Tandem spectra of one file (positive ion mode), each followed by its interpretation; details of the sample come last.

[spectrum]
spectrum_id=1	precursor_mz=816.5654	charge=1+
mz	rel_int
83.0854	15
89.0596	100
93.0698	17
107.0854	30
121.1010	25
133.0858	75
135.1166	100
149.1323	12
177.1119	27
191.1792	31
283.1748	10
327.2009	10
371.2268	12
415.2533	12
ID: Low-mass fragments fit 135.1166 C10H15+, 133.0858 C6H13O3+, 89.0596 C4H9O2+. Possible markers: 133.0858 (polyethylene glycol unit), 89.0596 (polyethylene glycol unit). RT = 354 s

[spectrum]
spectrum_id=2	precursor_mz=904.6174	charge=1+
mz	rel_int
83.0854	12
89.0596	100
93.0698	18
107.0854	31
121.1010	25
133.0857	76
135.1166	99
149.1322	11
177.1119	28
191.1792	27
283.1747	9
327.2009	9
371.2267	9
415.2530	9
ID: Low-mass fragments fit 135.1166 C10H15+, 133.0857 C6H13O3+, 89.0596 C4H9O2+. Possible markers: 133.0857 (polyethylene glycol unit), 89.0596 (polyethylene glycol unit). RT = 354 s

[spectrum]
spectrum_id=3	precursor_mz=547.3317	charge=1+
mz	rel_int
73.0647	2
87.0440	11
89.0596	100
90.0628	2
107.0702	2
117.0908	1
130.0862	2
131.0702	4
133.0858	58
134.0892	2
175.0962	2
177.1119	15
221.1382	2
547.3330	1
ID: [M+H]+ of C24H50O13, probably dodecaethylene glycol, OCCOCCOCCOCCOCCOCCOCCOCCOCCOCCOCCOCCO. Likely class: Organooxygen compounds. RT = 356 s.
Structure candidates for C24H50O13 [M+H]+, most likely first: 0.84 dodecaethylene glycol, OCCOCCOCCOCCOCCOCCOCCOCCOCCOCCOCCOCCO | 0.16 not listed

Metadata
Source given for the study: built environment
Acquired on: Q Exactive
Preparation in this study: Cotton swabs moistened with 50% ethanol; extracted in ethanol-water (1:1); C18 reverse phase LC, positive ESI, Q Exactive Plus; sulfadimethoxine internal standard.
Surface location: counter top
Extract: 50% ethanol
Material: wood surface swab
Setting: office building
Method: C18 positive ESI Q Exactive Plus
Study: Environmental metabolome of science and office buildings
